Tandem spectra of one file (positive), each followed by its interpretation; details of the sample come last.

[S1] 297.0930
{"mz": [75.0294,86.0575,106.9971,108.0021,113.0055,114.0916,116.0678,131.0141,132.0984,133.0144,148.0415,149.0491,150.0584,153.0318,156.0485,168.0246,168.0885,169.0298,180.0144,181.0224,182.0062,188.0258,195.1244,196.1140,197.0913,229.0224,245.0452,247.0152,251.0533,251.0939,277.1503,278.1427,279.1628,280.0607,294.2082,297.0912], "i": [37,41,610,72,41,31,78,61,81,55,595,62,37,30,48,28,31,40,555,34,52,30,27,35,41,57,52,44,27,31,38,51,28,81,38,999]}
Ion formula probably C10H21N2O4S2+. This scan alone may not settle the call. (p = 0.86). tR 0.5 min.
Assigned peaks: 297.0912 C10H21N2O4S2+ precursor; 197.0913 C9H13N2O3+; 180.0144 C5H10NO2S2+; 153.0318 C3H9N2O3S+; 150.0584 C5H12NO2S+; 148.0415 C5H10NO2S+; 133.0144 C5H9S2+; 114.0916 C6H12NO+; 113.0055 C5H5OS+

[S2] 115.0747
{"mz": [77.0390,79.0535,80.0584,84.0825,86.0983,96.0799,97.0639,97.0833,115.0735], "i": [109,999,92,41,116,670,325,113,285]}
Mass differences fit H2O to 97.0639, 2 H2O to 79.0535. tR 0.5 min.

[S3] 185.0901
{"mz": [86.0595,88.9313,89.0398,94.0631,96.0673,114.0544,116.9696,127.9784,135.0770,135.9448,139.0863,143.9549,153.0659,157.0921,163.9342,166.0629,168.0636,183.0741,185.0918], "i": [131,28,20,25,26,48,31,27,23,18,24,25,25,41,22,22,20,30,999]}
Mass differences fit NH3 to 168.0636. By mass alone: 114.0544 C5H8NO2+, 86.0595 C4H8NO+. tR 0.7 min.

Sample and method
Source: Homo sapiens
Mass spectrometer: maXis impact HD
Preparation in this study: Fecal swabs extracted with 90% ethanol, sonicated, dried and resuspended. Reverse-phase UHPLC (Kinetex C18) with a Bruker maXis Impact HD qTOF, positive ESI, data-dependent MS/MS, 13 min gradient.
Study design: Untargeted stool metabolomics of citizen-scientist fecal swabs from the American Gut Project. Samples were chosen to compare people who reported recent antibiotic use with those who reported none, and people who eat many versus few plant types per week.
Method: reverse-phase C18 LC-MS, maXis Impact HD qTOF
Extract: 90% ethanol-water
Material: stool (fecal swab)
Project: American Gut Phase 1 - Metabolomics
Repository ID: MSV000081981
